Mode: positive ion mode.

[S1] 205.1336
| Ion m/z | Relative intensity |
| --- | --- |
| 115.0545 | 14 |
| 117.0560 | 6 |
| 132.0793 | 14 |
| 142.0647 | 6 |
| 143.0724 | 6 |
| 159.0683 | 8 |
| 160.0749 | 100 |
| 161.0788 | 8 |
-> Tentatively Bufotenine, CN(C)CCc1c[nH]c2ccc(O)cc12 or a related isomer (C12H16N2O, [M+H]+). Likely class: Indoles and derivatives. It comes off at 0.5 min.
Peak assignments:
  m/z 115.0545 C9H7+ (C3H10N2O lost)
  m/z 142.0647 C10H8N+ (C2H9NO lost)
  m/z 160.0749 C10H10NO+ (C2H7N lost)
Ranked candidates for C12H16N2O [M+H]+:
  Psilocin, CN(C)CCc1c[nH]c2cccc(O)c12: 0.18
  Bufotenine, CN(C)CCc1c[nH]c2ccc(O)cc12: 0.08
  something else: 0.74

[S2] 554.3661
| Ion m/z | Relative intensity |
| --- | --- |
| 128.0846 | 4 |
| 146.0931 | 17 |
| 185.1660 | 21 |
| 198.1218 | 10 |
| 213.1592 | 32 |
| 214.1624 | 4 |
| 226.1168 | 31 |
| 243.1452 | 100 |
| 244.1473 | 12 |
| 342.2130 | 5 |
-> Best ion formula, uncertain: C26H48N7O6+. It comes off at 3.2 min.
Peak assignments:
  m/z 146.0931 C5H12N3O2+
  m/z 213.1592 C11H21N2O2+
  m/z 243.1452 C10H19N4O3+
  m/z 342.2130 C15H28N5O4+
Ranked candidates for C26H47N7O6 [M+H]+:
  CCC(C)C(N)C(=O)NC(C(=O)NC(C(=O)N1CCCC1C(=O)NC(CCC(N)=O)C(N)=O)C(C)C)C(C)C (in silico): 0.11
  something else: 0.89

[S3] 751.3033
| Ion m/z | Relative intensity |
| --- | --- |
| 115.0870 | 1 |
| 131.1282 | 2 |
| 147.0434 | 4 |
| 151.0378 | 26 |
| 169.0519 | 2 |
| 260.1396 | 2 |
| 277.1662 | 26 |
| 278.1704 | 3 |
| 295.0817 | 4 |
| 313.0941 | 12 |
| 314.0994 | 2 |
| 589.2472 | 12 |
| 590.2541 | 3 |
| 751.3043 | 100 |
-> Precursor loses C6H10O5 to 589.2472. Small ions: 131.1282 C5H15N4+, 115.0870 C5H11N2O+. Formula: undetermined. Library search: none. It comes off at 3.3 min.

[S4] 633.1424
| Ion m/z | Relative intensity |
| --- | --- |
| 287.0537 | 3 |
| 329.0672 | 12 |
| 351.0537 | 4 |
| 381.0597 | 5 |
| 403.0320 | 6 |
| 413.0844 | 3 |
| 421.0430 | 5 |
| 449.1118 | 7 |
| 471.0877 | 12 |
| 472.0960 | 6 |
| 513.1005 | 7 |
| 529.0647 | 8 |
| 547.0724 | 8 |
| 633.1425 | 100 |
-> Likely formula C27H30O16 ([M+Na]+, ion C27H30NaO16+). It comes off at 3.5 min.
Peak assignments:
  m/z 403.0320 C9H16NaO16+
  m/z 471.0877 C21H20NaO11+ (C6H10O5 lost)
  m/z 472.0960 C21H21NaO11+•
  m/z 633.1425 C27H30NaO16+ (precursor)

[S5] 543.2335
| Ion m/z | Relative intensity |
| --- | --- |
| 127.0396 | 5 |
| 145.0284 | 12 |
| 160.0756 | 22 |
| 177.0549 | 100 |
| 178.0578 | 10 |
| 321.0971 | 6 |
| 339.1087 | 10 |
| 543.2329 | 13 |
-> Best ion formula, uncertain: C28H35N2O9+. It comes off at 3.7 min.
Peak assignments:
  m/z 127.0396 C6H7O3+
  m/z 145.0284 C9H5O2+
  m/z 160.0756 C10H10NO+
  m/z 177.0549 C10H9O3+
  m/z 321.0971 C16H17O7+
  m/z 339.1087 C16H19O8+
  m/z 543.2329 C28H35N2O9+ (precursor)

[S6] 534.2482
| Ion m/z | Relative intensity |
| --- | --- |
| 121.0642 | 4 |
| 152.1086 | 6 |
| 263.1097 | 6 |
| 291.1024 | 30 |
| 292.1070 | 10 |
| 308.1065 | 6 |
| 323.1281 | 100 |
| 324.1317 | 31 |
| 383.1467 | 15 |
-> Best ion formula, uncertain: C31H36NO7+. It comes off at 4.2 min.
Peak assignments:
  m/z 121.0642 C8H9O+
  m/z 291.1024 C19H15O3+
  m/z 323.1281 C20H19O4+
  m/z 383.1467 C22H23O6+ (C9H13NO lost)

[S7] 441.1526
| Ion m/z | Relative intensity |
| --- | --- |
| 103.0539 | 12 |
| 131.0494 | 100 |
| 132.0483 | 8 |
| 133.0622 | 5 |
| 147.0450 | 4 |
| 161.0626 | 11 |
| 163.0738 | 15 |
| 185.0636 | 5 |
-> Likely formula C22H26O8 ([M+Na]+, ion C22H26NaO8+). It comes off at 4.7 min.
Peak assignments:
  m/z 103.0539 C8H7+
  m/z 131.0494 C9H7O+
  m/z 133.0622 C7H10NaO+
  m/z 163.0738 C8H12NaO2+

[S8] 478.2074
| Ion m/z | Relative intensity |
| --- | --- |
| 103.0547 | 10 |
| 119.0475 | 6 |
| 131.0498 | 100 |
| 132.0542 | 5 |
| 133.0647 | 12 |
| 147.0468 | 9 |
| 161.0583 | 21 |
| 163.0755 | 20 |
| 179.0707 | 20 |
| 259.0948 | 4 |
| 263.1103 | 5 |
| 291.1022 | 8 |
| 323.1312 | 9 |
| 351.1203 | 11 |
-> Tentatively COc1cc(C(O)C(COC(C)=O)Oc2ccc(C=CCOC(C)=O)cc2OC)ccc1O (C24H28O9, [M+NH4]+). Likely class: Phenols. It comes off at 5.4 min.
Peak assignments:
  m/z 103.0547 C8H7+
  m/z 131.0498 C9H7O+
  m/z 133.0647 C9H9O+
  m/z 163.0755 C10H11O2+
  m/z 179.0707 C10H11O3+
Ranked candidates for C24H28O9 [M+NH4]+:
  COc1cc(C(O)C(COC(C)=O)Oc2ccc(C=CCOC(C)=O)cc2OC)ccc1O: 0.53
  COc1cc(C(O)C(COC(C)=O)Oc2ccc(C=CCOC(C)=O)cc2)cc(OC)c1O: 0.03
  something else: 0.44

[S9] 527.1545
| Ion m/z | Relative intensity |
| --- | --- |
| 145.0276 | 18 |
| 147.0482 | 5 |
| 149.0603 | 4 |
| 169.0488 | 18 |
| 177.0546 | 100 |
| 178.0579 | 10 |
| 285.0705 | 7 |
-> Tentatively COc1ccc(C=CC(=O)OC2CC(O)(C(=O)O)CC(O)C2OC(=O)C=Cc2ccc(O)c(OC)c2)cc1O or a related isomer (C27H28O12, [M+H-H2O]+). It comes off at 5.5 min.
Peak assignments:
  m/z 145.0276 C9H5O2+
  m/z 149.0603 C9H9O2+
  m/z 169.0488 C8H9O4+
  m/z 177.0546 C10H9O3+
Ranked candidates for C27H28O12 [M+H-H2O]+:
  COc1ccc(C=CC(=O)OC2CC(O)(C(=O)O)CC(O)C2OC(=O)C=Cc2ccc(O)c(OC)c2)cc1O: 0.06
  4,5-Diferuloylquinic acid, COc1cc(C=CC(=O)OC2CC(O)(C(=O)O)CC(O)C2OC(=O)C=Cc2ccc(O)c(OC)c2)ccc1O: 0.06
  something else: 0.88

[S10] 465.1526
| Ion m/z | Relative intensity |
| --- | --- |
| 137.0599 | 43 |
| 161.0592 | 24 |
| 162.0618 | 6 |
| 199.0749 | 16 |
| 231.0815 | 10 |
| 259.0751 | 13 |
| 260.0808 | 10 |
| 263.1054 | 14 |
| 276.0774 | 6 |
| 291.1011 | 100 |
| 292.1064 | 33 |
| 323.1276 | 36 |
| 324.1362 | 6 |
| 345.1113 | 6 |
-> Tentatively Dimeric coniferyl acetate, COc1cc(C2Oc3c(OC)cc(C=CCOC(C)=O)cc3C2COC(C)=O)ccc1O (C24H26O8, [M+Na]+). It comes off at 6.0 min.
Peak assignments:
  m/z 137.0599 C8H9O2+
  m/z 161.0592 C10H9O2+
  m/z 199.0749 C13H11O2+
  m/z 231.0815 C17H11O+
  m/z 259.0751 C18H11O2+
  m/z 260.0808 C16H13NaO2+•
  m/z 291.1011 C19H15O3+ (C5H11NaO5 lost)
  m/z 323.1276 C20H19O4+ (C4H7NaO4 lost)
Ranked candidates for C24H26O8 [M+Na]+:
  Dimeric coniferyl acetate, COc1cc(C2Oc3c(OC)cc(C=CCOC(C)=O)cc3C2COC(C)=O)ccc1O: 0.63
  something else: 0.37

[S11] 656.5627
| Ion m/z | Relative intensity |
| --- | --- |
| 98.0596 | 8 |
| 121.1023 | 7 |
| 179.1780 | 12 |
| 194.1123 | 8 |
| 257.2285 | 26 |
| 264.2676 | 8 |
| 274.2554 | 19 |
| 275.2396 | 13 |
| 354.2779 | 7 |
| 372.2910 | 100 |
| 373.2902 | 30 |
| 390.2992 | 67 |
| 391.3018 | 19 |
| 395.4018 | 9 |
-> Formula: undetermined. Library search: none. It comes off at 10.9 min.

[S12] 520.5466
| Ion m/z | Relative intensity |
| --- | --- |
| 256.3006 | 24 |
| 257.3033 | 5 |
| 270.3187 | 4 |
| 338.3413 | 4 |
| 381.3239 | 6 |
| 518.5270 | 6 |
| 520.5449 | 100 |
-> Best ion formula, uncertain: C35H70NO+. It comes off at 11.1 min.
Peak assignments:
  m/z 256.3006 C17H38N+
  m/z 338.3413 C22H44NO+ (C13H26 lost)
  m/z 520.5449 C35H70NO+ (precursor)

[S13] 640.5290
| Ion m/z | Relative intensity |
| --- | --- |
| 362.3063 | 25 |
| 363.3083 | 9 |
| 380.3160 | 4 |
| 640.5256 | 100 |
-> Best ion formula, uncertain: C41H70NO4+. It comes off at 11.1 min.
Peak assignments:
  m/z 362.3063 C23H40NO2+
  m/z 380.3160 C23H42NO3+
  m/z 640.5256 C41H70NO4+ (precursor)

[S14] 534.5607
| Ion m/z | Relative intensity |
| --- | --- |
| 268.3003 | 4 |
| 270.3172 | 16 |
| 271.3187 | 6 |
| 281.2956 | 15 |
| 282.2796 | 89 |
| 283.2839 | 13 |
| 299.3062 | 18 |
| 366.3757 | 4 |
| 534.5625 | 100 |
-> Formula candidates: C36H72NO+ (score 0.26, explains 36%). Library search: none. It comes off at 11.9 min.

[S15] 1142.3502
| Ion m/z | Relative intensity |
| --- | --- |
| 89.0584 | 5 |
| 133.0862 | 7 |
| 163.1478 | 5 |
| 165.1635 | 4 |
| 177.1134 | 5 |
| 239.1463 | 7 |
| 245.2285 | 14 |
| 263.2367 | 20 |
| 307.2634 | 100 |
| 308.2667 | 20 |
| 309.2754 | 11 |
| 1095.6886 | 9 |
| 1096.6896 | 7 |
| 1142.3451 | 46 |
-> Small ions: 163.1478 C12H19+, 133.0862 C6H13O3+. Formula: undetermined. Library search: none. It comes off at 12.3 min.

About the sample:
Source given for the study: food metagenome
Acquired on: maXis
Study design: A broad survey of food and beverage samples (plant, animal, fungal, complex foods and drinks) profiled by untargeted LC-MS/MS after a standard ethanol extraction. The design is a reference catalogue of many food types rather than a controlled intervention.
This injection: setting: solid material, frozen; food category: food_source_plant; method: C18 reverse phase UHPLC, ESI positive, Bruker maXis impact HD; material: Mixed_seeds; extract: ethanol-water (19:1)
Dataset: GFOP - Food - Beverage - Data set 1
Keywords: GFOP, Food, Beverage, FoodOmics, untargeted metabolomics
